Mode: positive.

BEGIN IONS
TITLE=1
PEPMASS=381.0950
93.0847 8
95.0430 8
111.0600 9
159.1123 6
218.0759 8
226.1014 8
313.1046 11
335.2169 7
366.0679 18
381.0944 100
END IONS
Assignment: Best ion formula, uncertain: C19H18NaO7+. A better scan would help confirm this. RT = 243 s

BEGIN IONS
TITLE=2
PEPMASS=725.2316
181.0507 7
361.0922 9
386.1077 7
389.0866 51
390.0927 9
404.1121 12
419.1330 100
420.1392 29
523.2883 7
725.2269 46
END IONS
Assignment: Tentatively Natsudaidain 3-(4-O-3-hydroxy-3-methylglutaroylglucoside), COc1ccc(-c2oc3c(OC)c(OC)c(OC)c(OC)c3c(=O)c2OC2OC(CO)C(OC(=O)CC(C)(O)CC(=O)O)C(O)C2O)cc1OC or a related isomer (C33H40O18, [M+H]+). Class: Flavonoids. RT = 246 s.
Possible structures for C33H40O18 [M+H]+ (probability): Natsudaidain 3-(4-O-3-hydroxy-3-methylglutaroylglucoside), COc1ccc(-c2oc3c(OC)c(OC)c(OC)c(OC)c3c(=O)c2OC2OC(CO)C(OC(=O)CC(C)(O)CC(=O)O)C(O)C2O)cc1OC (43%) | COc1ccc(-c2oc3c(OC)c(OC)c(OC)c(OC)c3c(=O)c2OC2OC(COC(=O)CC(C)(O)CC(=O)O)C(O)C(O)C2O)cc1OC (36%) | other (21%)
Peak formulas, by exact mass: 181.0507: C9H9O4+ | 361.0922: C18H17O8+ | 389.0866: C19H17O9+ | 419.1330: C21H23O9+

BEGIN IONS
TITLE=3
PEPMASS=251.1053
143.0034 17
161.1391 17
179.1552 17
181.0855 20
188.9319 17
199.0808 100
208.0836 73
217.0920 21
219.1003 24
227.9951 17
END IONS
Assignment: Unassigned. RT = 262 s

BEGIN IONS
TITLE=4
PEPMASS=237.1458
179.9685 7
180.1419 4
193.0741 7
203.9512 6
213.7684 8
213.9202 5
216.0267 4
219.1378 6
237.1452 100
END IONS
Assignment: Composition C12H22NaO3+; not identified further. This ion alone may not settle the call. RT = 263 s

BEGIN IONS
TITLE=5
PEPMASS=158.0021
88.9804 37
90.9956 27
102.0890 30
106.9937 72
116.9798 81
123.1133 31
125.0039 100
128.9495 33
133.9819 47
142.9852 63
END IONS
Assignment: Reads as inorganic or metal-containing ion. A better scan would help confirm this. RT = 276 s

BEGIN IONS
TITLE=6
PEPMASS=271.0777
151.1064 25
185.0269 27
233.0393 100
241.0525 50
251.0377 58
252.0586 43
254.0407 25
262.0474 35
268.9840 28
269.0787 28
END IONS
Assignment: By mass alone: 151.1064 C5H15N2O3+. RT = 316 s

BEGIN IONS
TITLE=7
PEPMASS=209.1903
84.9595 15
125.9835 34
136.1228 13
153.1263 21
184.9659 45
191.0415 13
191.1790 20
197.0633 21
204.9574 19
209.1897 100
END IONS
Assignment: Best ion formula, uncertain: C14H25O+. Much of the strong signal is not assigned to this ion. RT = 345 s

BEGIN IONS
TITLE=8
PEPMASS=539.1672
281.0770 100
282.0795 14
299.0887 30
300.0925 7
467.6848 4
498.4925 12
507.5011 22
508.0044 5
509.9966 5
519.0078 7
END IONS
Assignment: Best ion formula, uncertain: C30H28NaO8+. A better scan would help confirm this. RT = 370 s.
Peak formulas, by exact mass: 281.0770: C15H14NaO4+

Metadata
Source: Citrus sinensis
Mass spectrometer: maXis 4G
Preparation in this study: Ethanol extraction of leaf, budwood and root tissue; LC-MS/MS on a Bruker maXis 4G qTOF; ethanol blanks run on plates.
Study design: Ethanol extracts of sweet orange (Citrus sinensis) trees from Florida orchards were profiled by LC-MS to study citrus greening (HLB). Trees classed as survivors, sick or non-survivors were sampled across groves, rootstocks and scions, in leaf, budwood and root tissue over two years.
Material: Leaf
Disease rating: 1.5
Setting: orchard grove
Extract: ethanol
Strain: Parson Brown scion
Genotype: rootstock Sour Orange
Health: Survivor
Study: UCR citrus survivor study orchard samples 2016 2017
